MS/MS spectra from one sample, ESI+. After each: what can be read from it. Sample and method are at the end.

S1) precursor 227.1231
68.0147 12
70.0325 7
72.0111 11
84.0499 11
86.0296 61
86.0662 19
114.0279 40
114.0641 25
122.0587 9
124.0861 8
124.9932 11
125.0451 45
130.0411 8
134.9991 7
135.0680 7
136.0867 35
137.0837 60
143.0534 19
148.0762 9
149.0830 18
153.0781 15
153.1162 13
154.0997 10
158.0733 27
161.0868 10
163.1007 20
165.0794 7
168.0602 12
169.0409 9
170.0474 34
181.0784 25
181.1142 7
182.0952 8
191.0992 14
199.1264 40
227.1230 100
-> Unknown. Retention time: 2.1 min.

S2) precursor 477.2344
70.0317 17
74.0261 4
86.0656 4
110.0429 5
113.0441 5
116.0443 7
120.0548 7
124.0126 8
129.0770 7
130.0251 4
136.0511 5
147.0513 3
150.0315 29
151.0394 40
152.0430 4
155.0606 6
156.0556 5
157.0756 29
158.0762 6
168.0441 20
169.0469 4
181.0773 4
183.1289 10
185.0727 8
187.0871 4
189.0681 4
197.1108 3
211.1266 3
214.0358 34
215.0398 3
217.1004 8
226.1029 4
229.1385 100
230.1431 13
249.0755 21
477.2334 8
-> Low-mass fragments fit 157.0756 C10H9N2+, 156.0556 C9H6N3+, 155.0606 C10H7N2+. Retention time: 2.1 min.

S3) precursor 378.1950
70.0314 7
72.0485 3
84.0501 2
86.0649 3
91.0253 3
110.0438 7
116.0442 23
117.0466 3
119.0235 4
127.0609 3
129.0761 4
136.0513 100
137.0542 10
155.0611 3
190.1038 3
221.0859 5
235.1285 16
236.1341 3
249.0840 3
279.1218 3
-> Likely magnesium adduct ion: MgC11H31N4O7Na+. Retention time: 2.1 min.

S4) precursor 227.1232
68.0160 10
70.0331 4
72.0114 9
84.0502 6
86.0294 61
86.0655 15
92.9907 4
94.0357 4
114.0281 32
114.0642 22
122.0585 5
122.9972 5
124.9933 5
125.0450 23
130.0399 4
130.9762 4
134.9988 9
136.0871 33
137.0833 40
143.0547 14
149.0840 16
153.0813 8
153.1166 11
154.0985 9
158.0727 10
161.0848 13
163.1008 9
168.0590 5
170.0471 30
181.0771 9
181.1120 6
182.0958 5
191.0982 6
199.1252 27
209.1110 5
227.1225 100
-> No confident match or formula. Retention time: 2.1 min.

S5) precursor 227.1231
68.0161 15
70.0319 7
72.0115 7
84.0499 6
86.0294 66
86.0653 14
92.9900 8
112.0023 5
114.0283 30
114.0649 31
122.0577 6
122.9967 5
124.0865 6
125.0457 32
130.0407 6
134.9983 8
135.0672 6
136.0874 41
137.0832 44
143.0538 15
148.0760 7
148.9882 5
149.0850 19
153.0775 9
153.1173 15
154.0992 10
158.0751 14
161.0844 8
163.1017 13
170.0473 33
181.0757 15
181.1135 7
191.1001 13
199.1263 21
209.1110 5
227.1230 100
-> Low-mass fragments fit 124.0865 C6H10N3+. Retention time: 2.1 min.

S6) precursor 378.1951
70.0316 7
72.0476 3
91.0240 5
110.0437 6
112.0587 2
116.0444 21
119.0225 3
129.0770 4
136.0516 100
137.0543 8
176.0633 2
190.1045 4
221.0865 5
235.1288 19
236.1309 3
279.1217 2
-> Likely magnesium adduct ion: MgC11H31N4O7Na+. Retention time: 2.1 min.

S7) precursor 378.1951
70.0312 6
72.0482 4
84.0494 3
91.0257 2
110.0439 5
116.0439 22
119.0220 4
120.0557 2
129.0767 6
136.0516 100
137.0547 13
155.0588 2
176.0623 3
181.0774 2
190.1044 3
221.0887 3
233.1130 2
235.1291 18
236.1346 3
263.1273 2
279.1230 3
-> Likely magnesium adduct ion: MgC11H31N4O7Na+. Retention time: 2.2 min.

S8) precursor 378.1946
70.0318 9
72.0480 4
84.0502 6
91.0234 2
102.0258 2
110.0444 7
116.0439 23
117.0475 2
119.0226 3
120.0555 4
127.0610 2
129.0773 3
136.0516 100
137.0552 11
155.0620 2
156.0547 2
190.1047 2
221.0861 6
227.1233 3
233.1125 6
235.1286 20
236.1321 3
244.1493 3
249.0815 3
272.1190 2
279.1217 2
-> Likely magnesium adduct ion: MgC11H31N4O7Na+. Retention time: 2.2 min.

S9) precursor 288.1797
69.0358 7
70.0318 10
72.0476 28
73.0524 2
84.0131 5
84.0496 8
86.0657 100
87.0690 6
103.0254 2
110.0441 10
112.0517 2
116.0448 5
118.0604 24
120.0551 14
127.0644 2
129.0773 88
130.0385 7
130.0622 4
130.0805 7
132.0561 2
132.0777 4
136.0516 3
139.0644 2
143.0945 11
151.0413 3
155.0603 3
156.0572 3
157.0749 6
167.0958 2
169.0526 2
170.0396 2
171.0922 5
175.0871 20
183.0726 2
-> Likely magnesium adduct ion: MgC13H28O5+. Retention time: 2.4 min.

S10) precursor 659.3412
70.0321 12
86.0657 5
120.0547 19 C6H6N3+
141.0783 22
155.0604 5 C10H7N2+
169.0766 39 C11H9N2+
170.0787 4
183.1301 12
199.0901 22
211.1271 9
215.1227 4
217.1167 13
226.1032 8 C6H16N3O6+
227.0871 45 C6H15N2O7+
228.0906 6
229.1027 19 C6H17N2O7+
229.1395 12
230.0998 6
244.1146 10 C6H18N3O7+
245.1107 16
247.1141 9 C7H15N6O4+
263.1241 4
298.1431 8 C18H20NO3+
316.1554 10
326.1621 7 C17H20N5O2+
326.1973 5
344.1730 100 C19H24N2O4+•
345.1760 20
358.1884 4 C18H24N5O3+
374.1622 5
404.1869 4
491.2458 14 C19H35N6O9+ (C13H12 lost)
492.2497 4
542.2591 4
588.3024 4
659.3409 28 C32H47N6O9+ precursor
-> Ion formula probably C32H47N6O9+. The call may need more than this one scan. Retention time: 3.1 min.
Chance of each structure for C32H46N6O9 [M+H]+: CC(N)C(=O)N1CCCC1C(=O)NC(Cc1ccccc1)C(=O)N1CCCC1C(=O)NC(CCC(=O)O)C(=O)NC(C(=O)O)C(C)C (in silico): 17%; not listed: 83%

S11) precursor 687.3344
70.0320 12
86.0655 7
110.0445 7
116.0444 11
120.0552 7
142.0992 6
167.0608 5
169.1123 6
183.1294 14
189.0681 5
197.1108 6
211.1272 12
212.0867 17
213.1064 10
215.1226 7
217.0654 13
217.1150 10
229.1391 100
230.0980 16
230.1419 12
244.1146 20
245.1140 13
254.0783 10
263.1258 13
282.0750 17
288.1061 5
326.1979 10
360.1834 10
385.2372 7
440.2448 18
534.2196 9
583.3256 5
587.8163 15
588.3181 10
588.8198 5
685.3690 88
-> Low-mass fragments fit 167.0608 C11H7N2+, 120.0552 C6H6N3+. Retention time: 3.3 min.

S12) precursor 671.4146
70.0318 3
120.0549 6 C6H6N3+
126.0296 4
167.0971 2
171.1287 3
195.0949 4
197.1103 3
199.1259 4
217.1168 9
229.1389 2
245.1134 13 C10H17N2O5+
263.1263 4
279.1581 9
298.1651 2
342.1725 5
360.1841 9
376.2166 21
377.2194 5
473.2722 100 C20H37N6O7+ (C15H18 lost)
474.2755 32
475.2786 5
-> Ion formula probably C35H55N6O7+. The call may need more than this one scan. Retention time: 3.4 min.

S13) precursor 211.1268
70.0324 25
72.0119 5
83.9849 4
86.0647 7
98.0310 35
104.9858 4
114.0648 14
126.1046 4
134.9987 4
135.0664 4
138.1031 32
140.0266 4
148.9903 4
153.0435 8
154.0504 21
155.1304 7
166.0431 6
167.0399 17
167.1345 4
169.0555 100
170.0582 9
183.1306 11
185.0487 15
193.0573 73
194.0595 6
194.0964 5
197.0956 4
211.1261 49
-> Neutral losses: CO to 183.1306. Retention time: 4.0 min.

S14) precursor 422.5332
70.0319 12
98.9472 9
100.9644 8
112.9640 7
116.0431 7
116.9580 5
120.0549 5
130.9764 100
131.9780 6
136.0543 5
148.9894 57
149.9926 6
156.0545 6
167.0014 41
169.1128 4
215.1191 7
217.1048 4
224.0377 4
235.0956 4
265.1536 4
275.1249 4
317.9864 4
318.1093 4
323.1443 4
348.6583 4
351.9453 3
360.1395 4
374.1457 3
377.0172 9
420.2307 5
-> Reads as inorganic or metal-containing ion. Retention time: 4.1 min.

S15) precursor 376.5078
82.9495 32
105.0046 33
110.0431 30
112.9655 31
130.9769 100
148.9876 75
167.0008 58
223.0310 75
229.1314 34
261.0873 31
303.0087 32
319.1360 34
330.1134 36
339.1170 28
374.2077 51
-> Reads as inorganic or metal-containing ion. This scan alone may not settle the call. Retention time: 4.1 min.

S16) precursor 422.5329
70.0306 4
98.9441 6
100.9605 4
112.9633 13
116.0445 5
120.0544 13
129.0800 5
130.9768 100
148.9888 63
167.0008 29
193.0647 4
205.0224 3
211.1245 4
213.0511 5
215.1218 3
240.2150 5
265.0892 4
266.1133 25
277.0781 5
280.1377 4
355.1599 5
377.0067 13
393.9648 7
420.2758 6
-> Reads as inorganic or metal-containing ion. Retention time: 4.1 min.

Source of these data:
Sample origin: Staphylococcus sp.
MS platform: impact HD
Medium: TSB
Setting: human skin isolate
Extract: SPE HLB, 100% MeOH elution
Material: culture extract of skin isolate
Title: Human Skin Microbiome Isolates
Tags: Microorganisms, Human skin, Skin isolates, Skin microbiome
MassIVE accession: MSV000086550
